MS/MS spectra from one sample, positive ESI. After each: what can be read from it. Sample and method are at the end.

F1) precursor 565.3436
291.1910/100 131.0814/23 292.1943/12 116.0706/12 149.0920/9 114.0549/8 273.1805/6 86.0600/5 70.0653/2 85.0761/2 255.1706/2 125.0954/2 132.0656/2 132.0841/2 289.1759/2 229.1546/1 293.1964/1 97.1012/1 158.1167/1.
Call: Low-mass fragments fit 149.0920 C5H13N2O3+, 131.0814 C5H11N2O2+, 116.0706 C5H10NO2+, 114.0549 C5H8NO2+, 86.0600 C4H8NO+. Formula candidates: C28H50N2NaO8+, score 0.36. RT = 256 s

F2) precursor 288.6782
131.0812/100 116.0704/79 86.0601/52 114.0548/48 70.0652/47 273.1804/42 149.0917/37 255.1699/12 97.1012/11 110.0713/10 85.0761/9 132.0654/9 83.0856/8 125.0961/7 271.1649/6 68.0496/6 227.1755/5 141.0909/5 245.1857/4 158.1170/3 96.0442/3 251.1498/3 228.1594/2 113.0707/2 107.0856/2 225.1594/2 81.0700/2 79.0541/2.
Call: Low-mass fragments fit 86.0601 C4H8NO+, 85.0761 C4H9N2+, 83.0856 C6H11+, 70.0652 C4H8N+, 68.0496 C4H6N+. RT = 256 s

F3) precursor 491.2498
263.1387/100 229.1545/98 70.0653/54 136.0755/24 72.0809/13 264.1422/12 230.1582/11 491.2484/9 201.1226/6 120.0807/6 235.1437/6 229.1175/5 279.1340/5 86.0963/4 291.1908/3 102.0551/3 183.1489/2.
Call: [M+H]+ of C24H34N4O7; a weak lead is CCC(C)C(NC(=O)C(N)CC(=O)O)C(=O)N1CCCC1C(=O)NC(Cc1ccccc1)C(=O)O or something close to it. Confidence 0.52. RT = 256 s.
Chance of each structure for C24H34N4O7 [M+H]+: CC(C)C(NC(=O)C(N)CCC(=O)O)C(=O)N1CCCC1C(=O)NC(Cc1ccccc1)C(=O)O (in silico) 0.10 | CCC(C)C(NC(=O)C(N)CC(=O)O)C(=O)N1CCCC1C(=O)NC(Cc1ccccc1)C(=O)O 0.05 | CC(C)C(N)C(=O)NC(CCC(=O)O)C(=O)N1CCCC1C(=O)NC(Cc1ccccc1)C(=O)O (in silico) 0.04 | other 0.81
Peak assignments: 70.0653: C4H8N+ | 72.0809: C4H10N+ | 86.0963: C5H12N+ | 120.0807: C8H10N+ | 136.0755: C8H10NO+ | 201.1226: C9H17N2O3+ | 229.1175: C10H17N2O4+ | 229.1545: C11H21N2O3+ | 235.1437: C13H19N2O2+ | 263.1387: C14H19N2O3+ | 279.1340: C14H19N2O4+ | 491.2484: C24H35N4O7+ (precursor)

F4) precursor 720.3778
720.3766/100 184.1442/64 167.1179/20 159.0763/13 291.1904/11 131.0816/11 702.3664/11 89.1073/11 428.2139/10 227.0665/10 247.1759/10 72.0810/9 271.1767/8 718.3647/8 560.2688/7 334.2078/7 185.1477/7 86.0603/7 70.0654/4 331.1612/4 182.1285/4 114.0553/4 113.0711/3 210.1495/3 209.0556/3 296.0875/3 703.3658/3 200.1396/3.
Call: Losses from the precursor: H2O to 702.3664. Low-mass fragments fit 167.1179 C9H15N2O+, 159.0763 C6H11N2O3+, 131.0816 C5H11N2O2+, 114.0553 C5H8NO2+, 113.0711 C5H9N2O+, 89.1073 C4H13N2+, 86.0603 C4H8NO+, 72.0810 C4H10N+, 70.0654 C4H8N+. Formula candidates: C39H54N5O6S+, score 0.09. RT = 256 s

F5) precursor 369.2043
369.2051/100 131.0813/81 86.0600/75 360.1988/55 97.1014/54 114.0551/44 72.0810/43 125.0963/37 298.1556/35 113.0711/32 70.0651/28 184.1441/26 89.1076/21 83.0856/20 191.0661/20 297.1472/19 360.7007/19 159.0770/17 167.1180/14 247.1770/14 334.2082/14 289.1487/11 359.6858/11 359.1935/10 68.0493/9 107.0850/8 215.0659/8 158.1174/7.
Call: Low-mass fragments fit 167.1180 C9H15N2O+, 158.1174 C8H16NO2+, 131.0813 C5H11N2O2+, 125.0963 C8H13O+, 114.0551 C5H8NO2+, 113.0711 C5H9N2O+, 107.0850 C8H11+, 97.1014 C7H13+, 89.1076 C4H13N2+, 86.0600 C4H8NO+, 83.0856 C6H11+, 72.0810 C4H10N+, 70.0651 C4H8N+, 68.0493 C4H6N+. RT = 257 s

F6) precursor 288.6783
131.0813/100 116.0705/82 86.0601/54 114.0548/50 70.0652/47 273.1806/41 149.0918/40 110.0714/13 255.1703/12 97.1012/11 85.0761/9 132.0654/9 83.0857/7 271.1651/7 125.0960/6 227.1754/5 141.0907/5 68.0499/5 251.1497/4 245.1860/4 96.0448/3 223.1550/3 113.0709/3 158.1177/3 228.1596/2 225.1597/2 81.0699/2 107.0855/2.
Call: Low-mass fragments fit 86.0601 C4H8NO+, 85.0761 C4H9N2+, 83.0857 C6H11+, 70.0652 C4H8N+. RT = 257 s

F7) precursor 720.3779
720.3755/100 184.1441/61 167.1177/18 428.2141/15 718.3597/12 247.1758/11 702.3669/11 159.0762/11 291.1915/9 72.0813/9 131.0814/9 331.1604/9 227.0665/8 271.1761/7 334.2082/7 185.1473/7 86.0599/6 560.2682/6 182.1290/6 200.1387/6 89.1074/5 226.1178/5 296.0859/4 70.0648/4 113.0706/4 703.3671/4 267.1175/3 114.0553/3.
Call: Losses from the precursor: H2O to 702.3669. Low-mass fragments fit 167.1177 C9H15N2O+, 159.0762 C6H11N2O3+, 131.0814 C5H11N2O2+, 114.0553 C5H8NO2+, 113.0706 C5H9N2O+, 89.1074 C4H13N2+, 86.0599 C4H8NO+, 72.0813 C4H10N+, 70.0648 C4H8N+. RT = 258 s

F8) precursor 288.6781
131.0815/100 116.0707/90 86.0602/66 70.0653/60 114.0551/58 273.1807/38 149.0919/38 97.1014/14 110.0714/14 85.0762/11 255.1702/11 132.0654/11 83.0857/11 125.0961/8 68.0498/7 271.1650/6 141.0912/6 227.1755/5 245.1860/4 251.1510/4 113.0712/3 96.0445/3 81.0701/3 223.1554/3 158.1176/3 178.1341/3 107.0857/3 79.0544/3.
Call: Low-mass fragments fit 86.0602 C4H8NO+, 85.0762 C4H9N2+, 83.0857 C6H11+, 70.0653 C4H8N+, 68.0498 C4H6N+. RT = 258 s

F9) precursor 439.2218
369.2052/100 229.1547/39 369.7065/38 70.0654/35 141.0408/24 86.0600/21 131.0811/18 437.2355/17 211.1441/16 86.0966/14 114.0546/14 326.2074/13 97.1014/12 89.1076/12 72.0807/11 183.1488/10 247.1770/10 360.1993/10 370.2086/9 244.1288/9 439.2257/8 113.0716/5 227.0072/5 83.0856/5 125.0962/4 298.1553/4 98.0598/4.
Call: Low-mass fragments fit 131.0811 C5H11N2O2+, 114.0546 C5H8NO2+, 97.1014 C7H13+, 89.1076 C4H13N2+, 86.0966 C5H12N+, 86.0600 C4H8NO+, 72.0807 C4H10N+, 70.0654 C4H8N+. RT = 258 s

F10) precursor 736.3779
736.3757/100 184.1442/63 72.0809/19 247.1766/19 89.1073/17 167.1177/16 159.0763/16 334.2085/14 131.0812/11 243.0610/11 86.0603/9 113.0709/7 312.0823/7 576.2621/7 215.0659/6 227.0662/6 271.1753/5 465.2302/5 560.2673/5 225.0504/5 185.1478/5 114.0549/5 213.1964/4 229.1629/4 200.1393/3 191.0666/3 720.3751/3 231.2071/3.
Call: Low-mass fragments fit 167.1177 C9H15N2O+, 159.0763 C6H11N2O3+, 131.0812 C5H11N2O2+, 114.0549 C5H8NO2+, 113.0709 C5H9N2O+, 89.1073 C4H13N2+, 86.0603 C4H8NO+, 72.0809 C4H10N+. Formula candidates: C38H55N3NaO10+, score 0.17. RT = 261 s

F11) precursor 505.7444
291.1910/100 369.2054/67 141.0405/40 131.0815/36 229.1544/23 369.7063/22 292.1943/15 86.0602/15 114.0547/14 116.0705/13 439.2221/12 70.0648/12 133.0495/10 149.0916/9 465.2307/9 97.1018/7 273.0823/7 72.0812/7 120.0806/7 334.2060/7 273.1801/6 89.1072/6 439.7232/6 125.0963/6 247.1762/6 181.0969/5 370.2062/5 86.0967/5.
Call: Low-mass fragments fit 149.0916 C5H13N2O3+, 133.0495 C5H9O4+, 131.0815 C5H11N2O2+, 125.0963 C8H13O+, 120.0806 C8H10N+, 116.0705 C5H10NO2+, 114.0547 C5H8NO2+, 89.1072 C4H13N2+, 86.0602 C4H8NO+, 72.0812 C4H10N+, 70.0648 C4H8N+. RT = 262 s

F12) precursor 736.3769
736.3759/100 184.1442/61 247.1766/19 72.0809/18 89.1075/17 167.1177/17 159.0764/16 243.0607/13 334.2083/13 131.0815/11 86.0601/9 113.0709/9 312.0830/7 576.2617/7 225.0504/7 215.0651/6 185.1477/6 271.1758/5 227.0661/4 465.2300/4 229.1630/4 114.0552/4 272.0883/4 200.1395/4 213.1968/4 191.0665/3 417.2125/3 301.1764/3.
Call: Low-mass fragments fit 167.1177 C9H15N2O+, 159.0764 C6H11N2O3+, 131.0815 C5H11N2O2+, 114.0552 C5H8NO2+, 113.0709 C5H9N2O+, 89.1075 C4H13N2+, 86.0601 C4H8NO+, 72.0809 C4H10N+. RT = 263 s

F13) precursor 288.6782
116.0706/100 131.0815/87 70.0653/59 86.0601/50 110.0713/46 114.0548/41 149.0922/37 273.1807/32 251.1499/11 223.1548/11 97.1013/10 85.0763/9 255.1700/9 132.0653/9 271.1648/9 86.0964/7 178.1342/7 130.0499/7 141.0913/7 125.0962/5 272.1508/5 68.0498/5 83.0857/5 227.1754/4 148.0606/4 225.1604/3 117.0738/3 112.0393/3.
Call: Low-mass fragments fit 86.0964 C5H12N+, 86.0601 C4H8NO+, 85.0763 C4H9N2+, 70.0653 C4H8N+. RT = 263 s

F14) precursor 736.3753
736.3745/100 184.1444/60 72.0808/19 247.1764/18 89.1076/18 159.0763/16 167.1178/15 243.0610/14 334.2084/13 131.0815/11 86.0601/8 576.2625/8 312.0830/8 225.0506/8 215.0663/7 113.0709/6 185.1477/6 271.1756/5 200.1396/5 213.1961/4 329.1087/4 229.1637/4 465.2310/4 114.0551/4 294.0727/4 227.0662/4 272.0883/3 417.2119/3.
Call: Low-mass fragments fit 167.1178 C9H15N2O+, 159.0763 C6H11N2O3+, 131.0815 C5H11N2O2+, 114.0551 C5H8NO2+, 113.0709 C5H9N2O+, 89.1076 C4H13N2+, 86.0601 C4H8NO+, 72.0808 C4H10N+. RT = 264 s

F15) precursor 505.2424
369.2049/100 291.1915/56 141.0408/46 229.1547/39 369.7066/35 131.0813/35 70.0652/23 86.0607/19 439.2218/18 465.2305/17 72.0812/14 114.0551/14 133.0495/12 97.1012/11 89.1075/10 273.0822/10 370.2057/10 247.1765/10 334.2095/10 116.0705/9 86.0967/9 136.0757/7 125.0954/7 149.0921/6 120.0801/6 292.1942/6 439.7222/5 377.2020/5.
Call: Low-mass fragments fit 149.0921 C5H13N2O3+, 136.0757 C8H10NO+, 133.0495 C5H9O4+, 131.0813 C5H11N2O2+, 120.0801 C8H10N+, 116.0705 C5H10NO2+, 114.0551 C5H8NO2+, 97.1012 C7H13+, 89.1075 C4H13N2+, 86.0967 C5H12N+, 86.0607 C4H8NO+, 72.0812 C4H10N+, 70.0652 C4H8N+. RT = 264 s

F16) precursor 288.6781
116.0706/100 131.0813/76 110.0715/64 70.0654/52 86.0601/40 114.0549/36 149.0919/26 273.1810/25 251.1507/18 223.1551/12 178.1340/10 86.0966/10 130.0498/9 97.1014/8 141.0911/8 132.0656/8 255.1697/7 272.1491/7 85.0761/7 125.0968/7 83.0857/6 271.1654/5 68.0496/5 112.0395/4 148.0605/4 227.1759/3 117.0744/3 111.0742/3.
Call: Low-mass fragments fit 86.0966 C5H12N+, 86.0601 C4H8NO+, 85.0761 C4H9N2+, 83.0857 C6H11+, 70.0654 C4H8N+. RT = 264 s

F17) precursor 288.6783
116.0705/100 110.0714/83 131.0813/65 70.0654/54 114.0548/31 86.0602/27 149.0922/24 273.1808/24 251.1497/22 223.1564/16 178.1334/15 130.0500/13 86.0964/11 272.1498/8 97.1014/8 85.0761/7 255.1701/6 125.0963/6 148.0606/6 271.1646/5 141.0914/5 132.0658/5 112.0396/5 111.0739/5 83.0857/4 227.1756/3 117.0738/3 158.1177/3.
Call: Low-mass fragments fit 86.0964 C5H12N+, 86.0602 C4H8NO+, 85.0761 C4H9N2+, 70.0654 C4H8N+. RT = 265 s

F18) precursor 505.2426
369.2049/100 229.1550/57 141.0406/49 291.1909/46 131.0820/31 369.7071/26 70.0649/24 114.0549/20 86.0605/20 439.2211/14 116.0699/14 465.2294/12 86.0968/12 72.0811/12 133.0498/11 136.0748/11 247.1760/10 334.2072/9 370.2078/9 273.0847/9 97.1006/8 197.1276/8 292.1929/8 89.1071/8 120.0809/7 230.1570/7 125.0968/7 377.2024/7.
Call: Low-mass fragments fit 120.0809 C8H10N+, 116.0699 C5H10NO2+, 114.0549 C5H8NO2+, 97.1006 C7H13+, 89.1071 C4H13N2+, 86.0968 C5H12N+, 86.0605 C4H8NO+, 72.0811 C4H10N+, 70.0649 C4H8N+. RT = 266 s

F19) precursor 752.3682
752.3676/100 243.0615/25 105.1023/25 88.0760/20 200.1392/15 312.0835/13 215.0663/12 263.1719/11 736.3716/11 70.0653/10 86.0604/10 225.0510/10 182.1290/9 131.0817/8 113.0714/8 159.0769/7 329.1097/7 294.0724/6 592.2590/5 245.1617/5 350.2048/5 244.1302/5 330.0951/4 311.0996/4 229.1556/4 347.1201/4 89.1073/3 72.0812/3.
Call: Low-mass fragments fit 131.0817 C5H11N2O2+, 113.0714 C5H9N2O+, 105.1023 C4H13N2O+, 89.1073 C4H13N2+, 88.0760 C4H10NO+, 86.0604 C4H8NO+, 72.0812 C4H10N+, 70.0653 C4H8N+. RT = 267 s

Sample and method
Species: Burkholderia cenocepacia
Mass spectrometer: impact II
Preparation in this study: Cultures extracted with ethyl acetate or C18 SPE; extracts analysed by UPLC-HRMS/MS on a Bruker impact II in positive mode.
Sample: strain: K56-2; medium: M9 minimal medium; method: positive mode, impact II; extract: C18 SPE; genotype: hmgA mutant (pyomelanin-producing)
Project: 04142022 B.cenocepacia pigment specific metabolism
